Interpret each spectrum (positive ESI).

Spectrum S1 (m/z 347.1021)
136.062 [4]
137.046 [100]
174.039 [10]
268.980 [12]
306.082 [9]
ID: No formula scored well. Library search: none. RT = 63 s

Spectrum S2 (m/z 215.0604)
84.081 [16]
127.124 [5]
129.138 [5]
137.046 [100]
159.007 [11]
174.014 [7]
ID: Tentative formulas, best first: C7H11N4O2S+ 0.10. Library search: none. RT = 54 s

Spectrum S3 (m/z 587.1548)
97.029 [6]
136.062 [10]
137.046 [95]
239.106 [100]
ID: No formula scored well. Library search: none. RT = 55 s

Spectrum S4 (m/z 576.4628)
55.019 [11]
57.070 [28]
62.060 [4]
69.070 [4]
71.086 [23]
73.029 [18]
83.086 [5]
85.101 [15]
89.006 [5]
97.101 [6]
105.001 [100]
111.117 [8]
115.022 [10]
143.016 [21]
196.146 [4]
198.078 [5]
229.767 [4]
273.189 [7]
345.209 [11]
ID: Best ion formula, uncertain: C35H62NO5+. The call may need more than this one scan. Some main peaks are unassigned, so the spectrum may be mixed. RT = 740 s

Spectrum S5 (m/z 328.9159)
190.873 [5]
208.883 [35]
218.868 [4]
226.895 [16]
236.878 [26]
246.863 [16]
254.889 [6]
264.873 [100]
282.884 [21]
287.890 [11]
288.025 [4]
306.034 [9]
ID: Likely inorganic or metal-containing ion. RT = 846 s

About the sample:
Organism or sample type: Mus musculus
MS platform: Q Exactive
Preparation in this study: Pull-down with NQO1 and mouse liver extracts; non-targeted LC-MS/MS on Q Exactive.
Sample: material: liver extract
Study: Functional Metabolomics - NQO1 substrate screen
